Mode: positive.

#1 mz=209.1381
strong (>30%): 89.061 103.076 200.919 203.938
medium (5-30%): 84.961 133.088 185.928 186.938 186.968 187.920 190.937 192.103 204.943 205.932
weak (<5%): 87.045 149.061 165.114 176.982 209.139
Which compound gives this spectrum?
Ion formula C9H21O5+; adduct and structure open. Some main peaks are unassigned, so the spectrum may be mixed. RT = 13 s

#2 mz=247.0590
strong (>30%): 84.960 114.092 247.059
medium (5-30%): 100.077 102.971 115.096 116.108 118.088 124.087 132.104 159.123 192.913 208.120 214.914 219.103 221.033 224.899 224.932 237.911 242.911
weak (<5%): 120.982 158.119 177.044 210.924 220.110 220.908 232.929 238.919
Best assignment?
Tentative composition C9H12KN4O2+. Another ion of the same compound would help confirm this. RT = 20 s

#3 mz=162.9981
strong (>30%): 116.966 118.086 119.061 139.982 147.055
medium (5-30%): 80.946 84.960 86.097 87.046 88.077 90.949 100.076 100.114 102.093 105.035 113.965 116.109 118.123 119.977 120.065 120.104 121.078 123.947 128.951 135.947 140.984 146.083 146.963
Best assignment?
Likely inorganic or metal-containing ion. This scan alone may not settle the call. RT = 18 s

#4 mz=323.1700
strong (>30%): 155.070 173.081 [C8H13O4+ (C6H14O4 lost)] 217.111
medium (5-30%): 111.044 [C6H7O2+] 129.056 [C6H9O3+ (C8H18O5 lost)] 199.099 218.113 261.137
weak (<5%): 84.961 89.061 [C4H9O2+] 156.075 174.087 224.942
Identity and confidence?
Ion formula C14H27O8+; adduct and structure open. Class: Fatty Acyls. RT = 15 s

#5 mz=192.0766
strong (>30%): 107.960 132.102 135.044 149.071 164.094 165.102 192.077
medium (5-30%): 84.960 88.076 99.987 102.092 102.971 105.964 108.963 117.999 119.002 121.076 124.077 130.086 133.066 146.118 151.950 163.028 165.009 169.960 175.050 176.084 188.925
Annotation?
Ion formula C9H10N3O2+; adduct and structure open. This scan alone may not settle the call. Some main peaks are unassigned, so the spectrum may be mixed. RT = 20 s

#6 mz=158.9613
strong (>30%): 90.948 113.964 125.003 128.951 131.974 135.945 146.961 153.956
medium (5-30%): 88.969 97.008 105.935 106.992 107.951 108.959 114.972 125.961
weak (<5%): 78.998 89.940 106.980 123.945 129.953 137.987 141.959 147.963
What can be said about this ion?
Likely inorganic or metal-containing ion. RT = 17 s

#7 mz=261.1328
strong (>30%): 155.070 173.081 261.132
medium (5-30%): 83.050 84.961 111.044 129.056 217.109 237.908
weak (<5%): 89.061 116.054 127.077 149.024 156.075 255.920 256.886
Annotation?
Probably not a sample metabolite as such: magnesium adduct ion, MgC12H19N3O2+. RT = 16 s

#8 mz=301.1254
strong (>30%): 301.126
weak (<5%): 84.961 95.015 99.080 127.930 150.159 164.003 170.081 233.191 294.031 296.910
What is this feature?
Tentative composition C12H22NaO7+. This scan alone may not settle the call. RT = 15 s

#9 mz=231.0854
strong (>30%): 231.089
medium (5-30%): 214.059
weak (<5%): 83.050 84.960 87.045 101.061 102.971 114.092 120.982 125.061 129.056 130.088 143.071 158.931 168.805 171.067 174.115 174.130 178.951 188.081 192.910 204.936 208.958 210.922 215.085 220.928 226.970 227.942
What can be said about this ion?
Tentative composition C9H12N4NaO2+. Another ion of the same compound would help confirm this. RT = 17 s

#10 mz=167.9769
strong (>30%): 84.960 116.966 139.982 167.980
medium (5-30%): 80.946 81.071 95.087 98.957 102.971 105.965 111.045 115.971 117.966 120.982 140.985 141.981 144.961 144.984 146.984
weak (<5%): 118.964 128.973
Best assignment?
Likely inorganic or metal-containing ion. RT = 14 s

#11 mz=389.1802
strong (>30%): 149.023 [C8H5O3+] 155.070 389.180 [C18H29O9+ precursor]
medium (5-30%): 83.051 [C5H7O+] 111.044 [C6H7O2+] 129.056 [C6H9O3+] 156.076 167.036 173.081 [C8H13O4+] 217.107 [C10H17O5+ (C8H12O4 lost)] 345.160
weak (<5%): 127.077 [C7H11O2+] 199.099 261.138
Annotation?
[M+H]+ of C18H28O9; best candidate, uncertain: 1,4,7,14,17-pentaoxacyclotricosane-8,13,18,23-tetrone, O=C1CCCCC(=O)OCCOC(=O)CCCCC(=O)OCCOCCO1. RT = 15 s.
Structure candidates for C18H28O9 [M+H]+, most likely first: 1,4,7,14,17-pentaoxacyclotricosane-8,13,18,23-tetrone, O=C1CCCCC(=O)OCCOC(=O)CCCCC(=O)OCCOCCO1 (65%); none of these (35%)

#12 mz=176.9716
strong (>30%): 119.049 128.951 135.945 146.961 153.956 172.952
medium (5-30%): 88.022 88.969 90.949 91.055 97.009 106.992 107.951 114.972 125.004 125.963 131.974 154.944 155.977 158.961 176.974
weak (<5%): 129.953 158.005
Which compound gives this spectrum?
Likely inorganic or metal-containing ion. RT = 16 s

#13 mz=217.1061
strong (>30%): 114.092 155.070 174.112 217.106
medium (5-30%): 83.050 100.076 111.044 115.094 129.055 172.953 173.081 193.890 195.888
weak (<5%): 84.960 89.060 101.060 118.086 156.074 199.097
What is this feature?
Tentative composition C10H17O5+. RT = 19 s

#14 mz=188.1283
strong (>30%): 188.128 [C9H18NO3+ precursor]
medium (5-30%): 100.076 [C5H10NO+ (C4H8O2 lost)] 114.092 [C6H12NO+ (C3H6O2 lost)] 145.076 171.058
weak (<5%): 84.082 [C5H10N+ (C4H8O3 lost)] 84.960 85.029 [C4H5O2+ (C5H13NO lost)] 88.023 99.045 [C5H7O2+ (C4H11NO lost)] 101.061 101.081 111.045 [C6H7O2+ (C3H11NO lost)] 113.965 115.100 116.107 [C6H14NO+ (C3H4O2 lost)] 126.093 128.071 [C6H10NO2+ (C3H8O lost)] 145.051 155.072 160.099 [C7H14NO3+ (C2H4 lost)] 161.073 161.086 164.963 166.945 172.061
Identity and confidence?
Tentative composition C9H18NO3+. RT = 19 s

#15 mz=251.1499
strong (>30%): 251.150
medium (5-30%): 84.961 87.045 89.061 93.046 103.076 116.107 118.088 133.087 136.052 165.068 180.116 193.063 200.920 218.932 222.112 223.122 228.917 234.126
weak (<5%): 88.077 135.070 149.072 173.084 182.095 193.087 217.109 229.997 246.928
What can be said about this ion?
Small ions: 118.088 C5H12NO2+, 89.061 C4H9O2+, 88.077 C4H10NO+, 87.045 C4H7O2+. RT = 18 s

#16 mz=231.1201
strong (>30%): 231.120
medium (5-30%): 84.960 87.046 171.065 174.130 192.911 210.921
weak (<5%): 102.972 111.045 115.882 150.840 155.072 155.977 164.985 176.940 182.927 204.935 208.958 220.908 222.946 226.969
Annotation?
Tentative composition C9H20NaO5+. This scan alone may not settle the call. RT = 17 s

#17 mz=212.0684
strong (>30%): 96.045 [C5H6NO+ (C3H9KO2 lost)] 212.069 [C8H15KNO3+ precursor]
medium (5-30%): 84.961 88.076 [C4H10NO+ (C4H5KO2 lost)] 97.049 99.988 100.076 [C5H10NO+ (C3H5KO2 lost)] 113.965 114.093 [C6H12NO+ (C2H3KO2 lost)] 116.109 [C6H14NO+ (C2HKO2 lost)] 117.999 123.093 128.952 146.961 149.073 149.942 166.112 167.118 172.956 172.979 206.982
weak (<5%): 85.029 [C4H5O2+ (C4H10KNO lost)] 116.101 116.987 149.014 155.072 169.099 194.103
Annotation?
Tentative composition C8H15KNO3+. Another ion of the same compound would help confirm this. RT = 19 s

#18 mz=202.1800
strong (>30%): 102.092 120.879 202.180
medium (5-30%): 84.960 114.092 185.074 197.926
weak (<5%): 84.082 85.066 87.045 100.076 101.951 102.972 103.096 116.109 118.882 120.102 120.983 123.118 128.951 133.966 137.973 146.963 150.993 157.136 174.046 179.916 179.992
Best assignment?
Tentative composition C11H24NO2+. RT = 21 s

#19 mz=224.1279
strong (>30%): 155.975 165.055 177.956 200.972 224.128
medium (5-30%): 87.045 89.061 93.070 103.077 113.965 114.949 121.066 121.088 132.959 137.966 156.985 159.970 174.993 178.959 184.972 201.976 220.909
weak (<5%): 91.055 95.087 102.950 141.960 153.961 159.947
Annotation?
Tentative composition C12H18NO3+. This scan alone may not settle the call. Some main peaks are unassigned, so the spectrum may be mixed. RT = 17 s

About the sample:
Species: Homo sapiens
Instrument: Q Exactive
Study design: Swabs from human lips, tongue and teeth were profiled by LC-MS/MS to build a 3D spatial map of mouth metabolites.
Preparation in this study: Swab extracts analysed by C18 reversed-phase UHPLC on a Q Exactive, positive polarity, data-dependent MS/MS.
Method: C18 RP-UHPLC, Q Exactive, positive mode
Material: mouth swab
Title: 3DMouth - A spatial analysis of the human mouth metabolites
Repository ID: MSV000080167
